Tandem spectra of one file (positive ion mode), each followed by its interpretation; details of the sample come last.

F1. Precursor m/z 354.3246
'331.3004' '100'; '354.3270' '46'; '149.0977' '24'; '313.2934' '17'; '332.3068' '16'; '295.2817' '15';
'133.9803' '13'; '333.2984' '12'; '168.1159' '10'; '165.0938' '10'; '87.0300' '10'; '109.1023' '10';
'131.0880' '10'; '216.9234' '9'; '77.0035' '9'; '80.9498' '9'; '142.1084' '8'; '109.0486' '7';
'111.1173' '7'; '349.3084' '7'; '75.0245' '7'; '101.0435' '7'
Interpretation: Low-mass fragments fit 111.1173 C8H15+, 109.1023 C8H13+. Retention 5.6 min.

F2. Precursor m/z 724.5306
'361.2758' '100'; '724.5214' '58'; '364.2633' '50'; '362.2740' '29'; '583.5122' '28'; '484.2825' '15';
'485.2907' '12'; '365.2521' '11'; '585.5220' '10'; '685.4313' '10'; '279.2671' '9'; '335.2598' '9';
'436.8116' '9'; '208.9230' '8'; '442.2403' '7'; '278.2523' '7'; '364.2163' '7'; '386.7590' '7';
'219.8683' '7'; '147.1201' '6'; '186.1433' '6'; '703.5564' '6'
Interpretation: C41H75NO7P+; most likely C41H74NO7P as [M+H]+. No structure assigned. Estimated probability 0.84. Retention 5.8 min.
Annotated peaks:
- 279.2671 = C19H35O+
- 484.2825 = C25H43NO6P+
- 585.5220 = C39H69O3+ (loss of C2H6NO4P)
- 724.5214 = C41H75NO7P+ (precursor)

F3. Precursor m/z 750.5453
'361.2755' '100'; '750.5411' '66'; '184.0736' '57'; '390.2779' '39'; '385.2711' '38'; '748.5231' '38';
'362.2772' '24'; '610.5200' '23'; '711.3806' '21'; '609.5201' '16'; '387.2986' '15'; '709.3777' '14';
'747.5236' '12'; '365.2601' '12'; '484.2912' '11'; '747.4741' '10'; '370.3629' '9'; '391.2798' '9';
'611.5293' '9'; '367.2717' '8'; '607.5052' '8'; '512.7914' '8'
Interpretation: Best ion formula, uncertain: C43H77NO7P+. Class: Glycerophospholipids. Estimated probability 0.83. Retention 5.9 min.
Annotated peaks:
- 370.3629 = C23H48NO2+
- 387.2986 = C22H44O3P+
- 750.5411 = C43H77NO7P+ (precursor)

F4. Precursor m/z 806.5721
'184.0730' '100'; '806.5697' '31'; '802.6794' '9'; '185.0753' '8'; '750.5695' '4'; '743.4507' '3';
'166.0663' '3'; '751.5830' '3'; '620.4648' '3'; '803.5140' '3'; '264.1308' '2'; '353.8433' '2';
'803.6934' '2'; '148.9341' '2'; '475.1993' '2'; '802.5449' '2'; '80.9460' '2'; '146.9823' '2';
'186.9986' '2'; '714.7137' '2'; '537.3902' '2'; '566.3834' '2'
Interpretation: Best ion formula, uncertain: C46H81NO8P+. Class: Glycerophospholipids. Estimated probability 0.65. Retention 5.9 min.

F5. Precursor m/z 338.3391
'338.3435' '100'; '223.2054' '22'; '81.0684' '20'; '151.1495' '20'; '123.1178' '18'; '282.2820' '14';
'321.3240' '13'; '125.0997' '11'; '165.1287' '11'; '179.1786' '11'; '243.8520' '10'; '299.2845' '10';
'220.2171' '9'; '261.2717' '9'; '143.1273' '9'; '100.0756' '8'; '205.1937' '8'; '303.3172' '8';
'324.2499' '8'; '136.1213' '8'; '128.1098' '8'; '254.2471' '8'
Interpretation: The ion is C22H44NO+. A better scan would help confirm this. Retention 5.9 min.

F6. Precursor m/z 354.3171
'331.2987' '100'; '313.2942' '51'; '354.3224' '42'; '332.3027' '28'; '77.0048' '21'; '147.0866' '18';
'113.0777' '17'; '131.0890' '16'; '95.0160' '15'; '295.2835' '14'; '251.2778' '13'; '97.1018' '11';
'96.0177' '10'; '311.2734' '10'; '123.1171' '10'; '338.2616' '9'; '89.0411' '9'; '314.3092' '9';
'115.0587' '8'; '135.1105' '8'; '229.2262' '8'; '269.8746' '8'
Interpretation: Low-mass fragments fit 123.1171 C9H15+, 97.1018 C7H13+. Retention 5.6 min.

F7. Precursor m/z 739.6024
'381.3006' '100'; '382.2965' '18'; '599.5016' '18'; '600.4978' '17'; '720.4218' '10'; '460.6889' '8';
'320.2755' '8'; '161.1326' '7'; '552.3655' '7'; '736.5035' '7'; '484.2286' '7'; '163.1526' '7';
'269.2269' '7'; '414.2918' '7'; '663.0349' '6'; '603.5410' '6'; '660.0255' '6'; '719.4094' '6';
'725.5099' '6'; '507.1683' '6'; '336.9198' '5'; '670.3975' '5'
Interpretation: The ion is C42H84NaO8+. A better scan would help confirm this. Estimated probability 0.93. Retention 5.6 min.
Annotated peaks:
- 161.1326 = C12H17+
- 269.2269 = C20H29+
- 381.3006 = C23H41O4+

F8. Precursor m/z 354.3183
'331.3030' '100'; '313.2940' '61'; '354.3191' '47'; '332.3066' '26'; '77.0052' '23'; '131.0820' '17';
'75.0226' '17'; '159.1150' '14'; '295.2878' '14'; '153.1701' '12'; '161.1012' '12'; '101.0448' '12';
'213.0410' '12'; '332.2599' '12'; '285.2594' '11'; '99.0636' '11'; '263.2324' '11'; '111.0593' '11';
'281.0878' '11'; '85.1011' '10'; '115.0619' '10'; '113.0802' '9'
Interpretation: Low-mass fragments fit 113.0802 C4H9N4+, 85.1011 C6H13+. Retention 5.7 min.

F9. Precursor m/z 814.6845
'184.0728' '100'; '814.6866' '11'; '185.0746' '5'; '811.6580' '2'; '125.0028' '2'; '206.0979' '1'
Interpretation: A weak lead: SM 42:2;O2, C47H93N2O6P, [M+H]+. What was isolated is the M+1 isotope of that ion. Estimated probability 0.64. Retention 5.3 min.

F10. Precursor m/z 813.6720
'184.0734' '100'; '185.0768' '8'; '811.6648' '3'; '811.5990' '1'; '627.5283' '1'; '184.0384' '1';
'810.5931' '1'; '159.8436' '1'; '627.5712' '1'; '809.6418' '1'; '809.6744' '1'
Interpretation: Probably SM 42:3;O2, C47H91N2O6P, as [M+H]+. What was isolated is the M+2 isotope of that ion. Estimated probability 0.76. Retention 5.5 min.

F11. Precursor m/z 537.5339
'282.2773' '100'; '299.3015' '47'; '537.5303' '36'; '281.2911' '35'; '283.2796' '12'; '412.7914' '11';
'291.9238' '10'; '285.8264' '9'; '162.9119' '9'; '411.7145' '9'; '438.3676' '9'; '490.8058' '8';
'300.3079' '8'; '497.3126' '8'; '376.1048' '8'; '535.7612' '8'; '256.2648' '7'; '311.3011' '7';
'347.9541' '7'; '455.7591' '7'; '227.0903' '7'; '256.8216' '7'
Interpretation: Best ion formula, uncertain: C34H69N2O2+. Estimated probability 0.63. Retention 5.9 min.
Structure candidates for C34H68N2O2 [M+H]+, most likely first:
- N-[2-(hexadecanoylamino)ethyl]hexadecanamide, CCCCCCCCCCCCCCCC(=O)NCCNC(=O)CCCCCCCCCCCCCCC: 20%
- 2-hexyl-N-[2-(2-hexyldecanoylamino)ethyl]decanamide, CCCCCCCCC(CCCCCC)C(=O)NCCNC(=O)C(CCCCCC)CCCCCCCC: 3%
- something else: 77%
Annotated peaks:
- 256.2648 = C16H34NO+
- 281.2911 = C18H37N2+
- 282.2773 = C18H36NO+
- 299.3015 = C18H39N2O+
- 311.3011 = C19H39N2O+
- 537.5303 = C34H69N2O2+ (precursor)

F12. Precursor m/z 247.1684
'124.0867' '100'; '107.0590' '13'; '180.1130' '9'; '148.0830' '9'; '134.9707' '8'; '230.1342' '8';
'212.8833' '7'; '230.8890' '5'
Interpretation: Best ion formula, uncertain: C12H19N6+. A better scan would help confirm this. Estimated probability 0.82. Retention 5.4 min.
Annotated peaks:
- 107.0590 = C6H7N2+ (loss of C6H12N4)
- 124.0867 = C6H10N3+ (loss of C6H9N3)

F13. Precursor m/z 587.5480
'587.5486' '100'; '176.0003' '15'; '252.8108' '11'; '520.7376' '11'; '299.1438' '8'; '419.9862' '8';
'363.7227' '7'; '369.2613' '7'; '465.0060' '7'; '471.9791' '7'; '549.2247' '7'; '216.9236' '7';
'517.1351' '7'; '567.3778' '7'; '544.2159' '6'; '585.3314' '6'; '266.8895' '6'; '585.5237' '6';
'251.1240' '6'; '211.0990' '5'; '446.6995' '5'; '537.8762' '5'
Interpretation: The ion is C36H72N2NaO2+. Another ion of the same compound would help confirm this. Retention 5.5 min.

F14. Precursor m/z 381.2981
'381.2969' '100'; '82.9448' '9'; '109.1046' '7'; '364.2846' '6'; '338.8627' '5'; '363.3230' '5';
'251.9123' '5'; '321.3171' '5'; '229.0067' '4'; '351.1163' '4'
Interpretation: The ion is C21H42NaO4+. Another ion of the same compound would help confirm this. Retention 5.6 min.

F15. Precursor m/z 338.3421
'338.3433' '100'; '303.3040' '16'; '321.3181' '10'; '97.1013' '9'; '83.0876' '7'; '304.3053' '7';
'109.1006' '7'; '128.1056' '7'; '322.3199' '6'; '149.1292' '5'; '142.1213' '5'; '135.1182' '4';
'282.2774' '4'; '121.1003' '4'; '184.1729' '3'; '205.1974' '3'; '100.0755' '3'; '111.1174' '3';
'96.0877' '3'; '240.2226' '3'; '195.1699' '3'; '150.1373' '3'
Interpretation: Probably FA 22:1 amide, C22H43NO, as [M+H]+. Estimated probability 0.75. Retention 5.9 min.
Annotated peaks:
- 97.1013 = C7H13+
- 100.0755 = C5H10NO+
- 109.1006 = C8H13+
- 111.1174 = C8H15+
- 121.1003 = C9H13+
- 128.1056 = C7H14NO+
- 142.1213 = C8H16NO+ (loss of C14H28)
- 282.2774 = C18H36NO+ (loss of C4H8)
- 303.3040 = C22H39+ (loss of H2O + NH3)
- 338.3433 = C22H44NO+ (precursor)

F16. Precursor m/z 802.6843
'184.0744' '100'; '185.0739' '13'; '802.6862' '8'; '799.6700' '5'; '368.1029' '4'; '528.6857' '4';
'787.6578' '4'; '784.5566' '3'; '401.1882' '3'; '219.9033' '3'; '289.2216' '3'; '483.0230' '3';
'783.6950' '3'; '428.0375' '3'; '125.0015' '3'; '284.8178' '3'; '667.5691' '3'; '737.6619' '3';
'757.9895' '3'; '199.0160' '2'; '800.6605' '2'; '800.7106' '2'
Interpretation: A weak lead: SM 41:1;O2, C46H93N2O6P, [M+H]+. What was isolated is the M+1 isotope of that ion. Estimated probability 0.68. Retention 5.2 min.

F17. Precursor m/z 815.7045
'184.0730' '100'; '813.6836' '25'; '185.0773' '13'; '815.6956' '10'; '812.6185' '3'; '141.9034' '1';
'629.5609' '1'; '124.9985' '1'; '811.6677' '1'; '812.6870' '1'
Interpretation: A weak lead: SM 42:1;O2, C47H95N2O6P, [M+H]+. A better scan would help confirm this. Estimated probability 0.64. Retention 5.7 min.

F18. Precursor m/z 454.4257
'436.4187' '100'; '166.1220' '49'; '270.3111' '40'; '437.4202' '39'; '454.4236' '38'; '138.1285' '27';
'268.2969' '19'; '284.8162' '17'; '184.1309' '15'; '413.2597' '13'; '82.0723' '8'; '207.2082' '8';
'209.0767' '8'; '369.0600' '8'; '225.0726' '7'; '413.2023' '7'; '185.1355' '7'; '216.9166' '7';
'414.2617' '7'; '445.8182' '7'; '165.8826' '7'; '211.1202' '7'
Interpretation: Best ion formula, uncertain: C28H56NO3+. A better scan would help confirm this. Retention 5.9 min.

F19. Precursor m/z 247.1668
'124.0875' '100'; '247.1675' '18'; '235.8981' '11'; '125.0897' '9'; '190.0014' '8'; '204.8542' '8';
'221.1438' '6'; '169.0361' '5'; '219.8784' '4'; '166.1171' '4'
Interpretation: Best ion formula, uncertain: C12H19N6+. A better scan would help confirm this. Estimated probability 0.83. Retention 5.5 min.
Annotated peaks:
- 124.0875 = C6H10N3+ (loss of C6H9N3)
- 247.1675 = C12H19N6+ (precursor)

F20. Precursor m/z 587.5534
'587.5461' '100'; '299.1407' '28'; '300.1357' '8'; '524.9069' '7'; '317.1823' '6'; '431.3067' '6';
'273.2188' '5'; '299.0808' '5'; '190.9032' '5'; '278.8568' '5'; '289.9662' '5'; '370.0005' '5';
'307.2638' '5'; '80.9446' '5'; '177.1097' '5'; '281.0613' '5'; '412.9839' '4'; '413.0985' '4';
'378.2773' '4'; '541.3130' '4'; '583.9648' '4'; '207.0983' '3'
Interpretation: Best ion formula, uncertain: C36H72N2NaO2+. Another ion of the same compound would help confirm this. Retention 5.8 min.

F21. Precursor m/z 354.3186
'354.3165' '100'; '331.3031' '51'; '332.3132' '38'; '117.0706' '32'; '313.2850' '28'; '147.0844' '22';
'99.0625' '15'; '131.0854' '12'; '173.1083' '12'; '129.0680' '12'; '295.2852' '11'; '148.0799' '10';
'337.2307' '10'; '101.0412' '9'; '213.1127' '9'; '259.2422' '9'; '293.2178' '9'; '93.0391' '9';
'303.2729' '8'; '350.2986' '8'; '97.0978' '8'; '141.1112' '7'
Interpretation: Low-mass fragments fit 131.0854 C10H11+. Retention 5.4 min.

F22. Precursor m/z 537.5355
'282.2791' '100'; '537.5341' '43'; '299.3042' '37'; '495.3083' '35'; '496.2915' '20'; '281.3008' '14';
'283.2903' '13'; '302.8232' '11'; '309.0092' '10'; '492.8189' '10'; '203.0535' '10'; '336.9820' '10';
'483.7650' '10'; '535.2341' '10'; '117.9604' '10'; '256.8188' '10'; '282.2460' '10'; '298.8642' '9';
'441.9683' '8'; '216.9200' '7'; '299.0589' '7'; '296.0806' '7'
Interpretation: Best ion formula, uncertain: C34H69N2O2+. Estimated probability 0.62. Retention 5.9 min.
Structure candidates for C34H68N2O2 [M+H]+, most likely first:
- N-[2-(hexadecanoylamino)ethyl]hexadecanamide, CCCCCCCCCCCCCCCC(=O)NCCNC(=O)CCCCCCCCCCCCCCC: 38%
- 2-hexyl-N-[2-(2-hexyldecanoylamino)ethyl]decanamide, CCCCCCCCC(CCCCCC)C(=O)NCCNC(=O)C(CCCCCC)CCCCCCCC: 5%
- something else: 57%
Annotated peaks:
- 282.2791 = C18H36NO+
- 299.3042 = C18H39N2O+
- 537.5341 = C34H69N2O2+ (precursor)

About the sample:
MS platform: maXis
Run type: blank
Title: DrugMetabolism
